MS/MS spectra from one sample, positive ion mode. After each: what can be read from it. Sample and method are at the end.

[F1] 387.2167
57.0704:7 = C4H9+; 81.0700:5 = C6H9+; 107.0856:11 = C8H11+; 111.0440:4; 121.1010:12 = C9H13+; 123.1166:10 = C9H15+; 125.0961:6 = C8H13O+; 139.1117:20 = C9H15O+; 167.1066:5 = C10H15O2+; 175.0154:5; 193.1223:100 = C12H17O2+; 331.1309:6; 387.2165:6 = C23H31O5+ precursor
-> Tentative composition C23H31O5+. tR 5.4 min.

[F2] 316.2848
69.9383:9; 87.0442:91 = C4H7O2+; 88.0758:16 = C4H10NO+; 126.8743:10; 236.2071:11; 256.2635:67 = C16H34NO+; 273.1784:10; 316.2828:100 = C18H38NO3+ precursor
-> [M+H]+ of C18H37NO3; a weak lead is 2-[dodecyl(2-hydroxyethyl)amino]ethyl acetate, CCCCCCCCCCCCN(CCO)CCOC(C)=O or something close to it. tR 5.4 min.
Chance of each structure for C18H37NO3 [M+H]+: 34% 2-[dodecyl(2-hydroxyethyl)amino]ethyl acetate, CCCCCCCCCCCCN(CCO)CCOC(C)=O; 66% none of these

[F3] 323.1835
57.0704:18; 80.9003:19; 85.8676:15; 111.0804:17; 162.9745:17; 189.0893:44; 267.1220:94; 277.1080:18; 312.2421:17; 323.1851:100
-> Neutral losses: C4H8 to 267.1220. Fragments with one fitting formula: 111.0804 C7H11O+, 57.0704 C4H9+. No confident formula. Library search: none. tR 5.5 min.

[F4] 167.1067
57.0340:11 = C3H5O+; 69.0702:4; 81.0700:13 = C6H9+; 84.9598:12; 93.0699:7 = C7H9+; 95.0855:13 = C7H11+; 97.0648:7 = C6H9O+; 102.9702:3; 111.0805:7 = C7H11O+; 121.1012:23 = C9H13+; 139.1118:100 = C9H15O+; 167.1067:13 = C10H15O2+ precursor
-> The ion is C10H15O2+. This scan alone may not settle the call. tR 5.5 min.

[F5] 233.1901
56.9654:1; 57.0704:8 = C4H9+; 69.0701:1 = C5H9+; 87.8739:1; 97.0006:1; 98.9752:2; 116.9861:2; 119.0855:1 = C9H11+; 119.0940:1; 121.1013:1 = C9H13+; 134.9964:3; 135.0802:3 = C9H11O+; 145.1013:1 = C11H13+; 159.0807:1; 177.0911:14; 191.1431:2 = C13H19O+; 205.1221:1; 217.1588:12 = C15H21O+; 233.1901:100 = C16H25O+ precursor
-> C16H25O+; most likely C16H24O as [M+H]+. No structure assigned. tR 5.6 min.
Chance of each structure for C16H26O2 [M+H-H2O]+: 11% Triton X-100, CC(C)(C)CC(C)(C)c1ccc(OCCO)cc1; 89% none of these

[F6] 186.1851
57.0704:9 = C4H9+; 69.0702:1 = C5H9+; 71.0494:1; 71.0859:2 = C5H11+; 72.0811:1; 74.0603:5 = C3H8NO+; 83.0857:1 = C6H11+; 85.1012:1 = C6H13+; 86.0601:1; 88.0758:20 = C4H10NO+; 95.0856:1; 100.0759:1; 102.0914:13 = C5H12NO+; 116.1070:4 = C6H14NO+; 130.1226:1 = C7H16NO+; 186.1852:100 = C11H24NO+ precursor
-> Likely undecanamide, CCCCCCCCCCC(N)=O or a close isomer (C11H23NO, [M+H]+). Class: Fatty Acyls. tR 5.6 min.
Chance of each structure for C11H23NO [M+H]+: 73% undecanamide, CCCCCCCCCCC(N)=O; 27% none of these

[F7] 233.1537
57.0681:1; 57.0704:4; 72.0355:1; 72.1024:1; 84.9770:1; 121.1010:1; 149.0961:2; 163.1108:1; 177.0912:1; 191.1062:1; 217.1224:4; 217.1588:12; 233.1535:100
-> The ion is C15H21O2+. tR 5.7 min.

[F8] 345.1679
57.0704:14 = C4H9+; 87.8625:3; 117.0954:3; 194.1348:4; 219.1005:8; 246.0864:40 = C12H15NaO4+•; 327.1587:11; 345.1674:100 = C18H26NaO5+ precursor
-> Tentative composition C18H26NaO5+. This ion alone may not settle the call. tR 5.7 min.

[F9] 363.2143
57.0704:59 = C4H9+; 57.0728:10; 90.9766:37; 113.0514:7; 158.9639:12; 197.8488:8; 219.1026:12; 263.0921:42; 331.1881:100 = C18H28NaO4+; 363.2146:80 = C19H32NaO5+ precursor
-> Tentative composition C19H32NaO5+. This scan alone may not settle the call. tR 5.8 min.

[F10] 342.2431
55.9795:1; 69.0704:2 = C5H9+; 158.9764:5; 294.1853:4 = C20H24NO+; 309.2086:44 = C21H27NO+•; 327.2202:10 = C21H29NO2+•; 342.2429:100 = C22H32NO2+ precursor
-> The ion is C22H32NO2+. This scan alone may not settle the call. tR 5.8 min.

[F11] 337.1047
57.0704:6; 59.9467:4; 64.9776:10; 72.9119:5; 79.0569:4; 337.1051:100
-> Tentative composition C18H18NaO5+. This scan alone may not settle the call. tR 5.9 min.

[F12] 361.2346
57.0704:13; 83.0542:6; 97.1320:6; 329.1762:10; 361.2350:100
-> The ion is C20H34NaO4+. This ion alone may not settle the call. tR 5.9 min.

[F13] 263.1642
57.0704:100 = C4H9+; 95.0490:5 = C6H7O+; 133.0646:12 = C9H9O+; 151.0391:12 = C8H7O3+; 179.1065:12 = C11H15O2+; 207.1015:79 = C12H15O3+; 235.1695:15 = C15H23O2+; 245.2267:4; 263.1642:97 = C16H23O3+ precursor
-> The ion is C16H23O3+. This scan alone may not settle the call. tR 5.9 min.
Chance of each structure for C16H22O3 [M+H]+: 16% 2-(3,5-ditert-butyl-4-hydroxyphenyl)-2-oxoacetaldehyde, CC(C)(C)c1cc(C(=O)C=O)cc(C(C)(C)C)c1O; 9% 4,6-ditert-butyl-5-hydroxy-3H-1-benzofuran-2-one, CC(C)(C)c1cc2c(c(C(C)(C)C)c1O)CC(=O)O2; 4% CC(C)(C)CC(C)(C)c1cc(C=O)c(O)c(C=O)c1; 3% 5,7-ditert-butyl-3-hydroxy-3H-1-benzofuran-2-one, CC(C)(C)c1cc2c(c(C(C)(C)C)c1)OC(=O)C2O; 68% none of these

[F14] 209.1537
56.0666:1; 57.0704:7 = C4H9+; 97.0646:1 = C6H9O+; 101.1179:1; 105.0699:1 = C8H9+; 107.0491:2 = C7H7O+; 107.0853:2 = C8H11+; 117.9595:1; 119.0854:2 = C9H11+; 134.9123:1; 135.0439:2; 135.9696:1; 147.1166:2 = C11H15+; 149.0968:1 = C10H13O+; 150.0656:2; 153.0439:1; 153.0543:5; 153.0907:1 = C9H13O2+; 163.1116:1 = C11H15O+; 181.1224:10 = C11H17O2+; 191.1066:11; 193.1225:1 = C12H17O2+; 194.1296:1 = C12H18O2+•; 209.1535:100 = C13H21O2+ precursor
-> Tentative composition C13H21O2+. tR 5.9 min.

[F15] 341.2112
57.0704:11 = C4H9+; 229.0859:100 = C14H13O3+; 285.1484:64 = C18H21O3+; 341.2115:12 = C22H29O3+ precursor
-> C22H29O3+; most likely C22H28O3 as [M+H]+. No structure assigned. tR 6.0 min.
Chance of each structure for C22H28O3 [M+H]+: 13% CC(C)(C)c1cc(C=Cc2cc(O)cc(O)c2)cc(C(C)(C)C)c1O; 9% COC1=CC(=Cc2cc(C(C)(C)C)c(O)c(C(C)(C)C)c2)C(=O)C=C1; 9% COC1=CC(=O)C(=Cc2cc(C(C)(C)C)c(O)c(C(C)(C)C)c2)C=C1; 5% COC1=CC(=Cc2cc(C(C)(C)C)c(O)c(C(C)(C)C)c2)C=CC1=O; 4% CC(=O)c1ccc(O)c(-c2cc(C(C)(C)C)c(O)c(C(C)(C)C)c2)c1; 60% none of these

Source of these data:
Source given for the study: environmental samples
MS platform: Q Exactive
Sample: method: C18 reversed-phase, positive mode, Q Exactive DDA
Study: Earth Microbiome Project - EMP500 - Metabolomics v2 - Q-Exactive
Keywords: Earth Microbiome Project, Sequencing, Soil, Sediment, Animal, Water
